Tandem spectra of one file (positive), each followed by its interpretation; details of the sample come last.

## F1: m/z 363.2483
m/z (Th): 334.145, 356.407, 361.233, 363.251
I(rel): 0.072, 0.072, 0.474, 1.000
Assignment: Tentative composition C20H36NaO4+. RT = 7.2 min

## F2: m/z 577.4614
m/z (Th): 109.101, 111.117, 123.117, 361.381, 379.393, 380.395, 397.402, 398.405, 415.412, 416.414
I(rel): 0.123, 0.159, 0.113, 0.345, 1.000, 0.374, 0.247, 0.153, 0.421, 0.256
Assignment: [M+H]+ of C32H64O8; a weak lead is CC(O)CCCCCCCCCCCCCCCCCCCCCC(O)CCOC1OC(CO)C(O)C(O)C1O or something close to it. Confidence 0.58. RT = 8.6 min.
Peak formulas, by exact mass: m/z 415.412 C26H55O3+ | m/z 397.402 C26H53O2+ | m/z 379.393 C26H51O+ | m/z 123.117 C9H15+ | m/z 111.117 C8H15+ | m/z 109.101 C8H13+
Structure candidates for C32H64O8 [M+H]+, most likely first: 0.23 CC(O)CCCCCCCCCCCCCCCCCCCCCC(O)CCOC1OC(CO)C(O)C(O)C1O | 0.77 not listed

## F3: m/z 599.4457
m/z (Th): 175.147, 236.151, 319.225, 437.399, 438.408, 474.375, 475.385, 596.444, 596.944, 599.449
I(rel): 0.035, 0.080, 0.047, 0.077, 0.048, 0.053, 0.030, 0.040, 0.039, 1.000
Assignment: Tentative composition C32H64NaO8+. This ion alone may not settle the call. RT = 8.7 min

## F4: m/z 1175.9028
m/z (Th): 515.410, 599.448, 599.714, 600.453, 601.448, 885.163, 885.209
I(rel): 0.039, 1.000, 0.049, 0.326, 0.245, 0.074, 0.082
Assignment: Tentative composition C64H128NaO16+. This ion alone may not settle the call. Much of the strong signal is not assigned to this ion. RT = 8.8 min

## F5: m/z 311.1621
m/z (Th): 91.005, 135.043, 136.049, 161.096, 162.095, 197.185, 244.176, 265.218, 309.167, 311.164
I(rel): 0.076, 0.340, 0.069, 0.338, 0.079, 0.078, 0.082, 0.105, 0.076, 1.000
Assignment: Tentatively Avobenzone, COc1ccc(C(=O)CC(=O)c2ccc(C(C)(C)C)cc2)cc1 (C20H22O3, [M+H]+). RT = 9.3 min

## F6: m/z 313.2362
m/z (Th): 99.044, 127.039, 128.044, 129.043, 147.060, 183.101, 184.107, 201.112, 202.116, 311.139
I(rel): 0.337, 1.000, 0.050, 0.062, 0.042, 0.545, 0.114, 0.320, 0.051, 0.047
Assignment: Likely formula C18H32O4 ([M+H]+, ion C18H33O4+). Confidence 0.90. RT = 9.9 min.
Peak formulas, by exact mass: m/z 201.112 C10H17O4+ | m/z 183.101 C10H15O3+ | m/z 127.039 C6H7O3+ | m/z 99.044 C5H7O2+

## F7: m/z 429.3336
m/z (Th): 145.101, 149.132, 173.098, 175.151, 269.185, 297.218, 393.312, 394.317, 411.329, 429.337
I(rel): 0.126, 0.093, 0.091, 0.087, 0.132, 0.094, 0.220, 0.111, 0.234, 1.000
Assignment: Tentative composition C28H45O3+. RT = 10.9 min

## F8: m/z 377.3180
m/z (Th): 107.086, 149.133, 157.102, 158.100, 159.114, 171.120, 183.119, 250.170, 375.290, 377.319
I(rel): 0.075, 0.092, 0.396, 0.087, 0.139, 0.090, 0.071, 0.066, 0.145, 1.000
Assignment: Tentative composition C28H41+. Confidence 0.75. RT = 10.9 min.
Peak formulas, by exact mass: m/z 377.319 C28H41+ (precursor) | m/z 183.119 C14H15+ | m/z 157.102 C12H13+ | m/z 149.133 C11H17+ | m/z 107.086 C8H11+

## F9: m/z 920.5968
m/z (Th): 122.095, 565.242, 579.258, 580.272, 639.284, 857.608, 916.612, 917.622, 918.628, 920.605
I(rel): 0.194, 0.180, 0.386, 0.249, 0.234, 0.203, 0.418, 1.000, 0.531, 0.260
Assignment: Tentative composition C55H78N5O7+. This ion alone may not settle the call. Confidence 0.65. RT = 12.6 min.
Peak formulas, by exact mass: m/z 639.284 C36H39N4O7+ | m/z 579.258 C34H35N4O5+ | m/z 565.242 C33H33N4O5+ | m/z 122.095 C8H12N+

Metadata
Species: Cyanobacteria
Mass spectrometer: maXis
Preparation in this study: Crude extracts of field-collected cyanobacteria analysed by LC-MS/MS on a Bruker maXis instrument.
Method: maXis LC-MS/MS
Material: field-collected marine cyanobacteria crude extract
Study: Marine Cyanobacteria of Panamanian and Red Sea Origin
